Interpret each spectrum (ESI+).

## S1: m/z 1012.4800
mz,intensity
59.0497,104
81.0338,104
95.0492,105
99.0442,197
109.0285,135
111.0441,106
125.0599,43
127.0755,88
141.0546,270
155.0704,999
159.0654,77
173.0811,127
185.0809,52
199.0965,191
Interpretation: Fragments with one fitting formula: 173.0811 C8H13O4+, 159.0654 C7H11O4+, 155.0704 C8H11O3+, 141.0546 C7H9O3+, 127.0755 C7H11O2+, 111.0441 C6H7O2+, 109.0285 C6H5O2+, 99.0442 C5H7O2+, 95.0492 C6H7O+, 81.0338 C5H5O+, 59.0497 C3H7O+. Observed at 320 s.

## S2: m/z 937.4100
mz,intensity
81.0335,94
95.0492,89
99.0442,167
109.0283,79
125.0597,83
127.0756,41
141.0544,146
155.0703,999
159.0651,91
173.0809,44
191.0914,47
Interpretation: Fragments with one fitting formula: 155.0703 C8H11O3+, 141.0544 C7H9O3+, 125.0597 C7H9O2+, 109.0283 C6H5O2+, 99.0442 C5H7O2+, 95.0492 C6H7O+, 81.0335 C5H5O+. Observed at 320 s.

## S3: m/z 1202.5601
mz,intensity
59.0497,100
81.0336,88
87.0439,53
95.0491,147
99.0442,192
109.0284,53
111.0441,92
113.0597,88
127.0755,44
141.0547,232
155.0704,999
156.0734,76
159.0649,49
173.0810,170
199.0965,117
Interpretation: Fragments with one fitting formula: 173.0810 C8H13O4+, 155.0704 C8H11O3+, 141.0547 C7H9O3+, 113.0597 C6H9O2+, 111.0441 C6H7O2+, 109.0284 C6H5O2+, 99.0442 C5H7O2+, 95.0491 C6H7O+, 87.0439 C4H7O2+, 81.0336 C5H5O+, 59.0497 C3H7O+. Observed at 321 s.

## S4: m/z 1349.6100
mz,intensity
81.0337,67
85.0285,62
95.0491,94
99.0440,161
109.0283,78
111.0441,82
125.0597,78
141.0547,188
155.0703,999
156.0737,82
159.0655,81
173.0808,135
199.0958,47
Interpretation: Fragments with one fitting formula: 159.0655 C7H11O4+, 155.0703 C8H11O3+, 141.0547 C7H9O3+, 125.0597 C7H9O2+, 111.0441 C6H7O2+, 109.0283 C6H5O2+, 99.0440 C5H7O2+, 95.0491 C6H7O+, 85.0285 C4H5O2+, 81.0337 C5H5O+. Observed at 321 s.

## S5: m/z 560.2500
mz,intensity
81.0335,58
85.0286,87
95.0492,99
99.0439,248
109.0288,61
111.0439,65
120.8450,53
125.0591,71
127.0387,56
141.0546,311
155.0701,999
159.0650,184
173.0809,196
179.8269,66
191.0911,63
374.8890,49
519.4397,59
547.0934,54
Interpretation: Ranked ion formulas (unconfirmed): C29H38NO10+ (81% of fragment height). Fragments with one fitting formula: 173.0809 C8H13O4+, 155.0701 C8H11O3+, 141.0546 C7H9O3+, 127.0387 C6H7O3+, 111.0439 C6H7O2+, 109.0288 C6H5O2+, 99.0439 C5H7O2+, 95.0492 C6H7O+, 85.0286 C4H5O2+, 81.0335 C5H5O+. Observed at 322 s.

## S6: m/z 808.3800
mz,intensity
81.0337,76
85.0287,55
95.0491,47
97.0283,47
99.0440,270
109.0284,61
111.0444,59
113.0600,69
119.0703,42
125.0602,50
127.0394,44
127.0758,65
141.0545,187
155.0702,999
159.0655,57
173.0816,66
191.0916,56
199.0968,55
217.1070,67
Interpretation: Fragments with one fitting formula: 159.0655 C7H11O4+, 155.0702 C8H11O3+, 141.0545 C7H9O3+, 127.0758 C7H11O2+, 125.0602 C7H9O2+, 113.0600 C6H9O2+, 111.0444 C6H7O2+, 109.0284 C6H5O2+, 99.0440 C5H7O2+, 85.0287 C4H5O2+, 81.0337 C5H5O+. Observed at 322 s.

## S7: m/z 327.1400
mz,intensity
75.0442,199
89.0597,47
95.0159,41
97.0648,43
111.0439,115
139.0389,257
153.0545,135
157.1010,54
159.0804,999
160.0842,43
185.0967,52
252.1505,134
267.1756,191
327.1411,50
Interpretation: Fragments with one fitting formula: 157.1010 C12H13+, 111.0439 C6H7O2+, 75.0442 C3H7O2+. Observed at 322 s.

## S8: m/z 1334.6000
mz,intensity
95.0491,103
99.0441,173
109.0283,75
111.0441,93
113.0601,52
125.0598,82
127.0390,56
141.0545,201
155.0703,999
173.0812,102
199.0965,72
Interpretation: Fragments with one fitting formula: 173.0812 C8H13O4+, 155.0703 C8H11O3+, 141.0545 C7H9O3+, 127.0390 C6H7O3+, 125.0598 C7H9O2+, 113.0601 C6H9O2+, 111.0441 C6H7O2+, 109.0283 C6H5O2+, 99.0441 C5H7O2+, 95.0491 C6H7O+. Observed at 322 s.

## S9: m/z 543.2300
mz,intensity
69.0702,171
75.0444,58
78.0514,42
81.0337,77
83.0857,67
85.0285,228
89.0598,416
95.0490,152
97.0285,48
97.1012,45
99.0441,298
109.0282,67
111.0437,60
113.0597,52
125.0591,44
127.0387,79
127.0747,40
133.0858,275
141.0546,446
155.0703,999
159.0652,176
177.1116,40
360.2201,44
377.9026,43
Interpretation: Fragments with one fitting formula: 159.0652 C7H11O4+, 155.0703 C8H11O3+, 141.0546 C7H9O3+, 133.0858 C6H13O3+, 127.0387 C6H7O3+, 113.0597 C6H9O2+, 109.0282 C6H5O2+, 99.0441 C5H7O2+, 95.0490 C6H7O+, 89.0598 C4H9O2+, 85.0285 C4H5O2+, 83.0857 C6H11+, 81.0337 C5H5O+, 75.0444 C3H7O2+, 69.0702 C5H9+. Possible markers: 133.0858 (polyethylene glycol unit), 89.0598 (polyethylene glycol unit). Observed at 323 s.

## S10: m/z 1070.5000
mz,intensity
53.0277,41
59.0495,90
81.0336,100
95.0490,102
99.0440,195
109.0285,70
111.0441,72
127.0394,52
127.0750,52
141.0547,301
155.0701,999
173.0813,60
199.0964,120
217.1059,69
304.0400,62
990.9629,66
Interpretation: Fragments with one fitting formula: 155.0701 C8H11O3+, 141.0547 C7H9O3+, 127.0394 C6H7O3+, 111.0441 C6H7O2+, 109.0285 C6H5O2+, 99.0440 C5H7O2+, 95.0490 C6H7O+, 81.0336 C5H5O+, 59.0495 C3H7O+. Observed at 323 s.

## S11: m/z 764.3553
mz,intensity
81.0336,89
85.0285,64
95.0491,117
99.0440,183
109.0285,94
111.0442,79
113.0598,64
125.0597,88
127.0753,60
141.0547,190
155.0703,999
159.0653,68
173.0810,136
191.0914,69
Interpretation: Likely formula C31H54O20 ([M+NH4]+, ion C31H58NO20+). (p = 0.85). Observed at 324 s.
Assigned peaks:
- 191.0914 C8H15O5+
- 173.0810 C8H13O4+
- 159.0653 C7H11O4+
- 155.0703 C8H11O3+
- 141.0547 C7H9O3+
- 127.0753 C7H11O2+
- 125.0597 C7H9O2+
- 113.0598 C6H9O2+
- 111.0442 C6H7O2+
- 109.0285 C6H5O2+
- 99.0440 C5H7O2+
- 95.0491 C6H7O+
- 85.0285 C4H5O2+
- 81.0336 C5H5O+

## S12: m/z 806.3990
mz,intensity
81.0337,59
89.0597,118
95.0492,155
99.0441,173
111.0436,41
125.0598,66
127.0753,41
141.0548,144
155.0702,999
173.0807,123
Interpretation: Fragments with one fitting formula: 155.0702 C8H11O3+, 141.0548 C7H9O3+, 125.0598 C7H9O2+, 99.0441 C5H7O2+, 95.0492 C6H7O+, 89.0597 C4H9O2+, 81.0337 C5H5O+. Observed at 326 s.

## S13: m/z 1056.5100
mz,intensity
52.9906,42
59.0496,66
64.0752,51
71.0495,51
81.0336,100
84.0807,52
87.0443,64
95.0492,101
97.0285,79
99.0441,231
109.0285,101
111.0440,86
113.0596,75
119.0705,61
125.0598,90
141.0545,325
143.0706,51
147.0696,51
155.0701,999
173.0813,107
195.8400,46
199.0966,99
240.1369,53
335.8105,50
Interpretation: Fragments with one fitting formula: 155.0701 C8H11O3+, 143.0706 C7H11O3+, 141.0545 C7H9O3+, 125.0598 C7H9O2+, 119.0705 C5H11O3+, 113.0596 C6H9O2+, 111.0440 C6H7O2+, 109.0285 C6H5O2+, 99.0441 C5H7O2+, 97.0285 C5H5O2+, 95.0492 C6H7O+, 87.0443 C4H7O2+, 84.0807 C5H10N+, 81.0336 C5H5O+, 71.0495 C4H7O+, 59.0496 C3H7O+. Observed at 326 s.

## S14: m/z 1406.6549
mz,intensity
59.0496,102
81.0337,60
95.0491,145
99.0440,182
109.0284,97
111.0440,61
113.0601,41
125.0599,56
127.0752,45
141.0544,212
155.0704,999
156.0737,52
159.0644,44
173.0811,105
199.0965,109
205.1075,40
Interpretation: Fragments with one fitting formula: 173.0811 C8H13O4+, 155.0704 C8H11O3+, 141.0544 C7H9O3+, 125.0599 C7H9O2+, 111.0440 C6H7O2+, 109.0284 C6H5O2+, 99.0440 C5H7O2+, 95.0491 C6H7O+, 81.0337 C5H5O+, 59.0496 C3H7O+. Observed at 327 s.

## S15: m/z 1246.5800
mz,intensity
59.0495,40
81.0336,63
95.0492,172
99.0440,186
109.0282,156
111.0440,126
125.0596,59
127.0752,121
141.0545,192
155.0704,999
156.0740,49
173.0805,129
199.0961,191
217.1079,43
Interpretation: Fragments with one fitting formula: 155.0704 C8H11O3+, 141.0545 C7H9O3+, 127.0752 C7H11O2+, 125.0596 C7H9O2+, 111.0440 C6H7O2+, 109.0282 C6H5O2+, 99.0440 C5H7O2+, 95.0492 C6H7O+, 81.0336 C5H5O+. Observed at 327 s.

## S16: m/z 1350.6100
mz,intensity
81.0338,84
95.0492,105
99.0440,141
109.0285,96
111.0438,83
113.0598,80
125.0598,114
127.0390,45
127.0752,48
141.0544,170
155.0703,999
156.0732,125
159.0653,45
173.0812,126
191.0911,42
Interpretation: Fragments with one fitting formula: 173.0812 C8H13O4+, 155.0703 C8H11O3+, 141.0544 C7H9O3+, 125.0598 C7H9O2+, 113.0598 C6H9O2+, 111.0438 C6H7O2+, 109.0285 C6H5O2+, 99.0440 C5H7O2+, 95.0492 C6H7O+, 81.0338 C5H5O+. Observed at 327 s.

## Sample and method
Organism: Homo sapiens
Acquired on: Q Exactive
Preparation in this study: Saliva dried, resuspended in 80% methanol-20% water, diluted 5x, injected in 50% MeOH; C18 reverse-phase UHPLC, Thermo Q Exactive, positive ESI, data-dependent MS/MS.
Extract: 80% methanol
Time: 16:00 h
Material: saliva
Dataset: SEED - Saliva Dataset
